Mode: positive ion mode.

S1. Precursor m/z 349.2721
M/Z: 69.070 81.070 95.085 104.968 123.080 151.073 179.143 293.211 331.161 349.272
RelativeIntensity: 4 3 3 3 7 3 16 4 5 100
annotation: [C5H9+] [C6H9+] [C7H11+] - [C8H11O+] - [C12H19O+ (loss of C10H18O2)] [C18H29O3+ (loss of C4H8)] - [C22H37O3+ precursor]
Result: Likely formula C22H36O3 ([M+H]+, ion C22H37O3+). A better scan would help confirm this. Eluted at 452 s.
Ranked candidates for C22H36O3 [M+H]+: 12,15-Epoxy-13,14-dimethyleicosa-10,12,14-trienoic acid, CCCCCc1oc(C=CCCCCCCCCC(=O)O)c(C)c1C 41% | 10-(4-octylfuran-3-yl)dec-8-enoic acid, CCCCCCCCc1cocc1CC=CCCCCCCC(=O)O 3% | something else 56%

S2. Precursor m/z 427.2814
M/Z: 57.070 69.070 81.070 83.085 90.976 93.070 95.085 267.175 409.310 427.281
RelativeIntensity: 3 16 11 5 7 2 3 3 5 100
annotation: [C4H9+] [C5H9+] [C6H9+] [C6H11+] - [C7H9+] [C7H11+] - - [C25H40NaO4+ precursor]
Result: Best ion formula, uncertain: C25H40NaO4+. Another ion of the same compound would help confirm this. Eluted at 453 s.

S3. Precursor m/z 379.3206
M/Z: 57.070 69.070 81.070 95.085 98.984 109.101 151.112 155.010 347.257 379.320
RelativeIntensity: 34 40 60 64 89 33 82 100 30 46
annotation: [C4H9+] [C5H9+] [C6H9+] [C7H11+] - [C8H13+] [C10H15O+] - - [C24H43O3+ precursor]
Result: Best ion formula, uncertain: C24H43O3+. Eluted at 454 s.

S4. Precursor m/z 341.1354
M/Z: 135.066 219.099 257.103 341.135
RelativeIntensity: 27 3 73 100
annotation: [C6H7N4+] [C9H11N6O+ (loss of C7H6O2)] [C13H13N4O2+ (loss of C3H4N2O)] [C16H17N6O3+ precursor]
Result: Likely formula C16H16N6O3 ([M+H]+, ion C16H17N6O3+). Eluted at 456 s.
Ranked candidates for C16H16N6O3 [M+H]+: clathridimine, CN1C(=N)NC(=Nc2nc(Cc3ccc4c(c3)OCO4)cn2C)C1=O 25% | Cc1noc(CNc2ncc(Cc3ccc4c(c3)OCO4)c(N)n2)n1 (in silico) 5% | something else 70%

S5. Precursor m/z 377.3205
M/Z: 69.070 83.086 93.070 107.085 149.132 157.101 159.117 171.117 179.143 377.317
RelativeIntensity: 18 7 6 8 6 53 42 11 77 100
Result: Small ions: 171.117 C13H15+, 159.117 C12H15+, 157.101 C12H13+, 149.132 C11H17+, 107.085 C8H11+, 93.070 C7H9+, 83.086 C6H11+, 69.070 C5H9+. No confident formula. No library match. Eluted at 456 s.

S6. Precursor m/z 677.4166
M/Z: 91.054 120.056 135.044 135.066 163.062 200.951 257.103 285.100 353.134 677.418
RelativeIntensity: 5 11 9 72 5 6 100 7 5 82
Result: Small ions: 135.066 C6H7N4+, 120.056 C6H6N3+. No confident formula. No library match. Eluted at 458 s.

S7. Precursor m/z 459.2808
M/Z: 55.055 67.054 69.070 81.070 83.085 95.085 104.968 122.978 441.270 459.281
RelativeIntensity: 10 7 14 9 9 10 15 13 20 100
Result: Mass differences fit H2O to 441.270. Small ions: 95.085 C7H11+, 83.085 C6H11+, 81.070 C6H9+, 69.070 C5H9+, 67.054 C5H7+. No confident formula. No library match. Eluted at 458 s.

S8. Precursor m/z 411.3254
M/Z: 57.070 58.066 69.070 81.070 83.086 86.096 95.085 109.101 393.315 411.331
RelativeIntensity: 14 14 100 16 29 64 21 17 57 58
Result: Mass differences fit H2O to 393.315. Small ions: 109.101 C8H13+, 95.085 C7H11+, 86.096 C5H12N+, 83.086 C6H11+, 81.070 C6H9+, 69.070 C5H9+, 57.070 C4H9+. Commonly read as 86.096 (leucine or isoleucine immonium), though other structures fit. No confident formula. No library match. Eluted at 461 s.

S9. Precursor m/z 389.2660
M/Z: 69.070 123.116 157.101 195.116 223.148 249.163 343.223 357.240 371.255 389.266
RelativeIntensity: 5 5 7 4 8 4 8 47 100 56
annotation: [C5H9+] [C9H15+] [C12H13+] [C15H15+ (loss of C7H23NaO4)] - - [C20H32NaO3+ (loss of C2H6O)] [C21H34NaO3+ (loss of CH4O)] [C22H36NaO3+ (loss of H2O)] [C22H38NaO4+ precursor]
Result: Best ion formula, uncertain: C22H38NaO4+. Eluted at 464 s.

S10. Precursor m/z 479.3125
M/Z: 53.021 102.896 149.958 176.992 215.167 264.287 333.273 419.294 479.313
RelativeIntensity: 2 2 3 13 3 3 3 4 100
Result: Best ion formula, uncertain: C29H44NaO4+. Another ion of the same compound would help confirm this. Eluted at 466 s.

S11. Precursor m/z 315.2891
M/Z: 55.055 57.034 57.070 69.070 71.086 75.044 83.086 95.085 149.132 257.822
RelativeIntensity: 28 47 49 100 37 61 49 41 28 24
annotation: [C4H7+] [C3H5O+] [C4H9+] [C5H9+] [C5H11+] [C3H7O2+] [C6H11+] [C7H11+] [C11H17+ (loss of C8H22O3)] -
Result: Tentatively the lipid MG O-16:1 (C19H38O3, [M+H]+). Eluted at 468 s.

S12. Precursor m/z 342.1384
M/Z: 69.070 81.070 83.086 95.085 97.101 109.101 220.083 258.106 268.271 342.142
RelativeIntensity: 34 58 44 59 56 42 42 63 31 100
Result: Small ions: 109.101 C8H13+, 97.101 C7H13+, 95.085 C7H11+, 83.086 C6H11+, 81.070 C6H9+, 69.070 C5H9+. No confident formula. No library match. Eluted at 469 s.

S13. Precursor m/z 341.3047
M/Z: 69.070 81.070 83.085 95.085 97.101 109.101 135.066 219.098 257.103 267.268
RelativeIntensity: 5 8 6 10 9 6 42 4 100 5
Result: Composition C21H41O3+; not identified further. Some main peaks are unassigned, so the spectrum may be mixed. Eluted at 470 s.

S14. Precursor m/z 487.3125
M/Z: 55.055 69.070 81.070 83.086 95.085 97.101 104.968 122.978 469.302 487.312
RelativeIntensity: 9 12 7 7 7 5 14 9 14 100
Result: Mass differences fit H2O to 469.302. Small ions: 97.101 C7H13+, 95.085 C7H11+, 83.086 C6H11+, 81.070 C6H9+, 69.070 C5H9+. No confident formula. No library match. Eluted at 472 s.

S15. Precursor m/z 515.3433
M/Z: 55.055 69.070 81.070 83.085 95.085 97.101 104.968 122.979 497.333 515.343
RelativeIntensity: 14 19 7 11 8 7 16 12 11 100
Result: Mass differences fit H2O to 497.333. Small ions: 97.101 C7H13+, 95.085 C7H11+, 83.085 C6H11+, 81.070 C6H9+, 69.070 C5H9+. No confident formula. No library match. Eluted at 473 s.

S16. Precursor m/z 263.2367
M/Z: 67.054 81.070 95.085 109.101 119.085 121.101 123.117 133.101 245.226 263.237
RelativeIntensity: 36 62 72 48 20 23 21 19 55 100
annotation: [C5H7+ (loss of C13H24O)] [C6H9+ (loss of C12H22O)] [C7H11+ (loss of C11H20O)] [C8H13+ (loss of C10H18O)] [C9H11+ (loss of C9H20O)] [C9H13+ (loss of C9H18O)] [C9H15+ (loss of C9H16O)] [C10H13+ (loss of C8H18O)] [C18H29+ (loss of H2O)] [C18H31O+ precursor]
Result: Composition C18H31O+; not identified further. Class: Fatty Acyls. Eluted at 475 s.

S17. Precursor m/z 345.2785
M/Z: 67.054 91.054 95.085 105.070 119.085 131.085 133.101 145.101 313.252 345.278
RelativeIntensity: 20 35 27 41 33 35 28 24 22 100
annotation: [C5H7+] [C7H7+] [C7H11+] [C8H9+] [C9H11+] [C10H11+] [C10H13+] [C11H13+] [C22H33O+ (loss of CH4O)] [C23H37O2+ precursor]
Result: Tentatively the lipid FA 22:4;O methyl ester (C23H38O3, [M+H-H2O]+). Eluted at 476 s.

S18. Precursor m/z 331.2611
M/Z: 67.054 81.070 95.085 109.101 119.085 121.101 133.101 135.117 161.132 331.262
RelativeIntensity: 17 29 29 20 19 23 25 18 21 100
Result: Small ions: 161.132 C12H17+, 135.117 C10H15+, 133.101 C10H13+, 121.101 C9H13+, 119.085 C9H11+, 109.101 C8H13+, 95.085 C7H11+, 81.070 C6H9+, 67.054 C5H7+. Candidate ion formulas, none certain: C20H36NaO2+ (score 0.10, explains 100%). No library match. Eluted at 476 s.

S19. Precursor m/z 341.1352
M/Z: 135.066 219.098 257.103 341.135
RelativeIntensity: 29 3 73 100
annotation: [C6H7N4+] [C9H11N6O+ (loss of C7H6O2)] [C13H13N4O2+ (loss of C3H4N2O)] [C16H17N6O3+ precursor]
Result: Likely formula C16H16N6O3 ([M+H]+, ion C16H17N6O3+). Eluted at 479 s.
Ranked candidates for C16H16N6O3 [M+H]+: clathridimine, CN1C(=N)NC(=Nc2nc(Cc3ccc4c(c3)OCO4)cn2C)C1=O 25% | Cc1noc(CNc2ncc(Cc3ccc4c(c3)OCO4)c(N)n2)n1 (in silico) 5% | something else 70%

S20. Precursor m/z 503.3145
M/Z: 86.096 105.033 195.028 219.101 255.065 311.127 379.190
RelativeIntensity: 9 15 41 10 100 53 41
annotation: - [C7H5O+] - [C13H15O3+] [C15H11O4+] [C19H19O4+ (loss of C14H24)] [C24H27O4+ (loss of C9H16)]
Result: Best ion formula, uncertain: C33H43O4+. Eluted at 480 s.

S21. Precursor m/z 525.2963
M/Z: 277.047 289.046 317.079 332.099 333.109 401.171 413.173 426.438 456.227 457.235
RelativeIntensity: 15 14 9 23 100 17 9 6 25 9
annotation: [C15H10NaO4+] [C16H10NaO4+] [C18H14NaO4+] - [C19H18NaO4+ (loss of C14H24)] [C24H26NaO4+ (loss of C9H16)] [C25H26NaO4+ (loss of C8H16)] - [C28H33NaO4+•] [C28H34NaO4+ (loss of C5H8)]
Result: Likely formula C33H42O4 ([M+Na]+, ion C33H42NaO4+). Eluted at 480 s.

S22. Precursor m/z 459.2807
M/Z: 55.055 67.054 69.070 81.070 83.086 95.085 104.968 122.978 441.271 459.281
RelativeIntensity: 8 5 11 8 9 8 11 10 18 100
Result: Mass differences fit H2O to 441.271. Small ions: 95.085 C7H11+, 83.086 C6H11+, 81.070 C6H9+, 69.070 C5H9+, 67.054 C5H7+. No confident formula. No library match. Eluted at 482 s.

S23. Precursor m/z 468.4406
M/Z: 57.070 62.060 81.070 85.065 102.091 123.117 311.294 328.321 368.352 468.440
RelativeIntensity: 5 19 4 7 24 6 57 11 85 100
annotation: [C4H9+] [C2H8NO+] [C6H9+] [C5H9O+] [C5H12NO+] [C9H15+] [C20H39O2+ (loss of C9H19NO)] [C20H42NO2+ (loss of C9H16O)] [C23H46NO2+ (loss of C6H12O)] [C29H58NO3+ precursor]
Result: [M+H]+ of C29H57NO3; probably CCCCCCCCCCCCCCCCCC(=O)OCCN1C(C)(C)CC(O)CC1(C)C or a near isomer. Eluted at 483 s.
Ranked candidates for C29H57NO3 [M+H]+: CCCCCCCCCCCCCCCCCC(=O)OCCN1C(C)(C)CC(O)CC1(C)C 72% | something else 28%

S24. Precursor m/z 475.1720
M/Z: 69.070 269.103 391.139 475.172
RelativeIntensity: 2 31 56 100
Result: No confident formula. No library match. Eluted at 483 s.

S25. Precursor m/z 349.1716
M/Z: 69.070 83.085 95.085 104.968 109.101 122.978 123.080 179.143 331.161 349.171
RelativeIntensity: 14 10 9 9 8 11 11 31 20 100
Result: Mass differences fit H2O to 331.161. Candidate ion formulas, none certain: C22H22FN2O+ (score 0.61, explains 76%); C13H25N4O7+ (score 0.35, explains 76%). Top candidate: [M+H]+ of C22H21FN2O. Assuming C22H22FN2O+: peaks explained: 331.161 C22H20FN2+, 123.080 C8H11O+, 109.101 C8H13+, 95.085 C7H11+, 83.085 C6H11+, 69.070 C5H9+. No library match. Eluted at 487 s.

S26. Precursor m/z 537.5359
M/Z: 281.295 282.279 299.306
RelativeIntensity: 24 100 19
annotation: [C18H37N2+] [C18H36NO+] [C18H39N2O+]
Result: [M+H]+ of C34H68N2O2; probably N-[2-(hexadecanoylamino)ethyl]hexadecanamide, CCCCCCCCCCCCCCCC(=O)NCCNC(=O)CCCCCCCCCCCCCCC or a near isomer. Class: Fatty Acyls. Eluted at 489 s.
Ranked candidates for C34H68N2O2 [M+H]+: N-[2-(hexadecanoylamino)ethyl]hexadecanamide, CCCCCCCCCCCCCCCC(=O)NCCNC(=O)CCCCCCCCCCCCCCC 73% | 2-hexyl-N-[2-(2-hexyldecanoylamino)ethyl]decanamide, CCCCCCCCC(CCCCCC)C(=O)NCCNC(=O)C(CCCCCC)CCCCCCCC 4% | something else 23%

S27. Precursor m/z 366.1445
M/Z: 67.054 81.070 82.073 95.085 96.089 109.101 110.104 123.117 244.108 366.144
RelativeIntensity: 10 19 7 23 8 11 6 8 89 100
annotation: [C5H7+] [C6H9+] - [C7H11+] - [C8H13+] - - [C13H14N3O2+ (loss of C7H6O2)] [C20H20N3O4+ precursor]
Result: Likely formula C20H19N3O4 ([M+H]+, ion C20H20N3O4+). Eluted at 492 s.

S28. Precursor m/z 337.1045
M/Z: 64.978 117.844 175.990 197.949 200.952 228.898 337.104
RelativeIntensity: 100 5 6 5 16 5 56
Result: Best ion formula, uncertain: C18H18NaO5+. A better scan would help confirm this. Some main peaks are unassigned, so the spectrum may be mixed. Eluted at 493 s.

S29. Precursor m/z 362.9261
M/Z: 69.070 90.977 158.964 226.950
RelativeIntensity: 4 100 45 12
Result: Likely salt cluster ion: C5H5O10Na6+. Eluted at 494 s.

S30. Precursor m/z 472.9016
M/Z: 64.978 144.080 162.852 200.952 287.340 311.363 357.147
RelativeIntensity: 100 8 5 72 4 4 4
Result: Likely inorganic or metal-containing ion. Eluted at 495 s.

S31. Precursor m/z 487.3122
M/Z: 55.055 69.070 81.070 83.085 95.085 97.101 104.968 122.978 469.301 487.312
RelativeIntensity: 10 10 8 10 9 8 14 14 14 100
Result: Mass differences fit H2O to 469.301. Small ions: 97.101 C7H13+, 95.085 C7H11+, 83.085 C6H11+, 81.070 C6H9+, 69.070 C5H9+, 55.055 C4H7+. No confident formula. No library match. Eluted at 495 s.

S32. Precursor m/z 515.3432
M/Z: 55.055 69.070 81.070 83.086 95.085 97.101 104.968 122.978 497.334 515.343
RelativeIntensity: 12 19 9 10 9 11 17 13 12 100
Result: Small ions: 97.101 C7H13+, 95.085 C7H11+, 83.086 C6H11+, 81.070 C6H9+, 69.070 C5H9+, 55.055 C4H7+. No confident formula. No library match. Eluted at 496 s.

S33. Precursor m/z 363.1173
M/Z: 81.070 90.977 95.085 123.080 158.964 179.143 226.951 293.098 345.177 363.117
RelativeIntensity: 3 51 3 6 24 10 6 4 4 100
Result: Small ions: 123.080 C8H11O+, 81.070 C6H9+. No confident formula. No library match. Eluted at 496 s.

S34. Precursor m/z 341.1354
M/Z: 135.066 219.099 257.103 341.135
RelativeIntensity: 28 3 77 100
annotation: [C6H7N4+] [C9H11N6O+ (loss of C7H6O2)] [C13H13N4O2+ (loss of C3H4N2O)] [C16H17N6O3+ precursor]
Result: Likely formula C16H16N6O3 ([M+H]+, ion C16H17N6O3+). Eluted at 502 s.
Ranked candidates for C16H16N6O3 [M+H]+: clathridimine, CN1C(=N)NC(=Nc2nc(Cc3ccc4c(c3)OCO4)cn2C)C1=O 25% | Cc1noc(CNc2ncc(Cc3ccc4c(c3)OCO4)c(N)n2)n1 (in silico) 5% | something else 70%

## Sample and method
Source given for the study: environmental samples
Instrument: Q Exactive
Study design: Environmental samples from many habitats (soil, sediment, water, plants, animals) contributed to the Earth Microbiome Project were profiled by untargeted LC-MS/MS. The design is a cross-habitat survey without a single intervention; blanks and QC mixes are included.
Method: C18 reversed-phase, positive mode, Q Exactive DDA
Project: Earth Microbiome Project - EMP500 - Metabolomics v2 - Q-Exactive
